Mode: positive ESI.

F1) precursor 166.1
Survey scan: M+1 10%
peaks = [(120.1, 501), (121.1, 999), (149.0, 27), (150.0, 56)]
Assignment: Ion formula probably C9H12NO2+. This scan alone may not settle the call. Eluted at 14.9 min. Energy setting: 35.

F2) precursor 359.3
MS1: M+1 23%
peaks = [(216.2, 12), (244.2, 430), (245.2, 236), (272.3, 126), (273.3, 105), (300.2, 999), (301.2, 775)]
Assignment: Ion formula probably C21H35N4O+. This scan alone may not settle the call. Eluted at 16.0 min. Energy setting: 35.

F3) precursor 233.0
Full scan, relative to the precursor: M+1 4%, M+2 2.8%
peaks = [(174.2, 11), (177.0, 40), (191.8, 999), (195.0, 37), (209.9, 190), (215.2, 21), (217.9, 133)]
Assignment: Reads as inorganic or metal-containing ion. This scan alone may not settle the call. Estimated probability 0.78. Eluted at 13.7 min. Energy setting: 35.

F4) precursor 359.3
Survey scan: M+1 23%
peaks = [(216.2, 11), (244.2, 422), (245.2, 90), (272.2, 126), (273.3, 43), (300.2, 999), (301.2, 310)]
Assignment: Ion formula probably C21H35N4O+. This scan alone may not settle the call. Estimated probability 0.70. Eluted at 16.1 min. Energy setting: 35.
Structure candidates for C21H34N4O [M+H]+, most likely first: 30% CC(=NN)C1(O)CCC2C3CCC4=CC(=NN)CCC4(C)C3CCC21C; 70% not listed

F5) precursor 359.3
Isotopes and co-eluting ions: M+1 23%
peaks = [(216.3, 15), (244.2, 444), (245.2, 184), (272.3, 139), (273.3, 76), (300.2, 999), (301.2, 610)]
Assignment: Ion formula probably C21H35N4O+. This scan alone may not settle the call. Eluted at 16.0 min. Energy setting: 35.

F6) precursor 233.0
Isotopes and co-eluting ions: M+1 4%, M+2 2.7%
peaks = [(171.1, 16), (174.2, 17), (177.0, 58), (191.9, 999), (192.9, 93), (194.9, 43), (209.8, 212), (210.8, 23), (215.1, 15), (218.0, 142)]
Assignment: Reads as inorganic or metal-containing ion. This scan alone may not settle the call. Estimated probability 0.78. Eluted at 14.5 min. Energy setting: 35.

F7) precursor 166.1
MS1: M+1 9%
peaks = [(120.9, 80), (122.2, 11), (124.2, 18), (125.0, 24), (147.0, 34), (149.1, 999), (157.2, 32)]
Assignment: Ion formula probably C9H12NO2+. Eluted at 14.5 min. Energy setting: 35.

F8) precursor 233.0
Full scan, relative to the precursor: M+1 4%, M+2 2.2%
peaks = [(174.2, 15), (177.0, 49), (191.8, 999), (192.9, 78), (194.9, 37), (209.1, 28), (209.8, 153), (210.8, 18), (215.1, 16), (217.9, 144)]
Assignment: Reads as inorganic or metal-containing ion. Estimated probability 0.80. Eluted at 14.5 min. Energy setting: 35.

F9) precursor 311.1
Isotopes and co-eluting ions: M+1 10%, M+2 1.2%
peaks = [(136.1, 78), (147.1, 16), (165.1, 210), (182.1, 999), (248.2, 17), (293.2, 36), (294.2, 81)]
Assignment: Ion formula probably C14H19N2O6+. This scan alone may not settle the call. Eluted at 15.1 min. Energy setting: 35.

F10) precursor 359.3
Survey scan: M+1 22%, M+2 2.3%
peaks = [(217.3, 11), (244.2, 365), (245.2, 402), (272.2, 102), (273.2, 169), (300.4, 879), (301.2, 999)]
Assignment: Ion formula probably C21H35N4O+. This scan alone may not settle the call. Eluted at 15.9 min. Energy setting: 35.

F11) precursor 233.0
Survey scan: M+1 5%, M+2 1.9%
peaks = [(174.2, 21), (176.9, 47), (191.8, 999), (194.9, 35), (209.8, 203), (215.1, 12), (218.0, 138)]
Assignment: Reads as inorganic or metal-containing ion. Estimated probability 0.80. Eluted at 15.8 min. Energy setting: 35.

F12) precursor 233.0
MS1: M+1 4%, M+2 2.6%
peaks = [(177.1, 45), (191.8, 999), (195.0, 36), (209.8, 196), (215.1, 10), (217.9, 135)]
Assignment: Reads as inorganic or metal-containing ion. Estimated probability 0.65. Eluted at 14.4 min. Energy setting: 35.

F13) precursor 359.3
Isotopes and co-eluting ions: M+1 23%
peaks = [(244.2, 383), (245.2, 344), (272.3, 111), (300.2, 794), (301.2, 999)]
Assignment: Ion formula probably C21H35N4O+. This scan alone may not settle the call. Eluted at 16.0 min. Energy setting: 35.

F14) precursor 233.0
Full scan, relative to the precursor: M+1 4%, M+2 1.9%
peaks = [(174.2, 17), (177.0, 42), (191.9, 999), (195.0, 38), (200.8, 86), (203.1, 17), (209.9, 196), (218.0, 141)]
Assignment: Reads as inorganic or metal-containing ion. Estimated probability 0.80. Eluted at 14.7 min. Energy setting: 35.

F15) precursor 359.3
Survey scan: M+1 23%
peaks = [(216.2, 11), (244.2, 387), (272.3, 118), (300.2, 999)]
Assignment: Ion formula probably C21H35N4O+. This scan alone may not settle the call. Eluted at 16.0 min. Energy setting: 35.

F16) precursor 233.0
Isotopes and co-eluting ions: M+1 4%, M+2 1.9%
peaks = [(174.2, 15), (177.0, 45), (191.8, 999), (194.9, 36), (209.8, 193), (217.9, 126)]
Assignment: Reads as inorganic or metal-containing ion. This scan alone may not settle the call. Estimated probability 0.78. Eluted at 14.5 min. Energy setting: 35.

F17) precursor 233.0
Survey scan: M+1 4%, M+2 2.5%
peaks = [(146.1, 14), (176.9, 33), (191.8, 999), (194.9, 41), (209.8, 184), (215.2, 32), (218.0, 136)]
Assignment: Reads as inorganic or metal-containing ion. This scan alone may not settle the call. Estimated probability 0.78. Eluted at 13.8 min. Energy setting: 35.

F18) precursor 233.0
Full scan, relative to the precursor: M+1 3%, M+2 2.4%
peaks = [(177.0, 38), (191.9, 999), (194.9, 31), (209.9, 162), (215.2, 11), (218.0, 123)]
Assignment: Reads as inorganic or metal-containing ion. This scan alone may not settle the call. Estimated probability 0.78. Eluted at 14.4 min. Energy setting: 35.

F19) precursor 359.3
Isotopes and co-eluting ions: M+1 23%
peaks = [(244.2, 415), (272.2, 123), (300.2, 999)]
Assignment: Ion formula probably C21H35N4O+. This scan alone may not settle the call. Eluted at 16.0 min. Energy setting: 35.

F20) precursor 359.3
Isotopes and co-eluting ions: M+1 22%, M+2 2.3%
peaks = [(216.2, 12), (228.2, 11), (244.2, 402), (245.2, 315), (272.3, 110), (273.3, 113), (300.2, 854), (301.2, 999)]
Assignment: Ion formula probably C21H35N4O+. This scan alone may not settle the call. Estimated probability 0.70. Eluted at 16.0 min. Energy setting: 35.
Structure candidates for C21H34N4O [M+H]+, most likely first: 30% CC(=NN)C1(O)CCC2C3CCC4=CC(=NN)CCC4(C)C3CCC21C; 70% not listed

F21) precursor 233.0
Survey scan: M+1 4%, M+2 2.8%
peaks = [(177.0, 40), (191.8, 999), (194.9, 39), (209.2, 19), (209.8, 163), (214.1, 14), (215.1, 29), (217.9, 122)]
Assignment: Reads as inorganic or metal-containing ion. This scan alone may not settle the call. Estimated probability 0.78. Eluted at 13.8 min. Energy setting: 35.

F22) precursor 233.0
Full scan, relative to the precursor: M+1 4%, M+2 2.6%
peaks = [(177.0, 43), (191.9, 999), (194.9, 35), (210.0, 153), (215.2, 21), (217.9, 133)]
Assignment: Reads as inorganic or metal-containing ion. Estimated probability 0.65. Eluted at 13.7 min. Energy setting: 35.

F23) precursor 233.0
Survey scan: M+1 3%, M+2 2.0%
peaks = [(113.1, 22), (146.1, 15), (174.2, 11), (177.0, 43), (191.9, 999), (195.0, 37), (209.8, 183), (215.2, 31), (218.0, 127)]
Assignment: Reads as inorganic or metal-containing ion. Estimated probability 0.80. Eluted at 13.8 min. Energy setting: 35.

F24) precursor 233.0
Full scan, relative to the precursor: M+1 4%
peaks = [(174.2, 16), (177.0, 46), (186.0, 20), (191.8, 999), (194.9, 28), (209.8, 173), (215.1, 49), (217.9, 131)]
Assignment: Reads as inorganic or metal-containing ion. This scan alone may not settle the call. Estimated probability 0.78. Eluted at 15.6 min. Energy setting: 35.

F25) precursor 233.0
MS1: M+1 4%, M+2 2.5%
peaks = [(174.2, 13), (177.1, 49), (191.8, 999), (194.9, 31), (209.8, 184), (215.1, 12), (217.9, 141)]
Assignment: Reads as inorganic or metal-containing ion. This scan alone may not settle the call. Estimated probability 0.78. Eluted at 14.4 min. Energy setting: 35.

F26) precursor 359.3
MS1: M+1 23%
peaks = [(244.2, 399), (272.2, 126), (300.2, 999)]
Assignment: Ion formula probably C21H35N4O+. This scan alone may not settle the call. Estimated probability 0.70. Eluted at 16.0 min. Energy setting: 35.
Structure candidates for C21H34N4O [M+H]+, most likely first: 30% CC(=NN)C1(O)CCC2C3CCC4=CC(=NN)CCC4(C)C3CCC21C; 70% not listed

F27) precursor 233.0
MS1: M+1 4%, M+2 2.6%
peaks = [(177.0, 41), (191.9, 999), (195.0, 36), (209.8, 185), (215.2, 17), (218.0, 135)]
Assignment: Reads as inorganic or metal-containing ion. This scan alone may not settle the call. Estimated probability 0.78. Eluted at 13.7 min. Energy setting: 35.

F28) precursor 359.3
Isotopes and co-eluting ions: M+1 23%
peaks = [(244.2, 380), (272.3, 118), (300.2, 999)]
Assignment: Ion formula probably C21H35N4O+. This scan alone may not settle the call. Estimated probability 0.70. Eluted at 16.1 min. Energy setting: 35.
Structure candidates for C21H34N4O [M+H]+, most likely first: 30% CC(=NN)C1(O)CCC2C3CCC4=CC(=NN)CCC4(C)C3CCC21C; 70% not listed

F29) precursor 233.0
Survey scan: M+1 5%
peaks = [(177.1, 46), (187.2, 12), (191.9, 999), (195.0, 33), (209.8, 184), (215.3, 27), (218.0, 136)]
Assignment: Reads as inorganic or metal-containing ion. Estimated probability 0.65. Eluted at 15.7 min. Energy setting: 35.

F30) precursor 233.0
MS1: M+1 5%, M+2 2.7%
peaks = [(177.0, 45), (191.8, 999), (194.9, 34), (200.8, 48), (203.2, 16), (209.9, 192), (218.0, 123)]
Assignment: Reads as inorganic or metal-containing ion. This scan alone may not settle the call. Estimated probability 0.78. Eluted at 14.6 min. Energy setting: 35.

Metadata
Listed for the study as a whole: Physcomitrium patens, blank sample
MS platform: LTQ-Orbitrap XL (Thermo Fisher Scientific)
Run details: treatment: control; organism: Physcomitrium patens; strain: Gransden; tissue: gametophore
Title: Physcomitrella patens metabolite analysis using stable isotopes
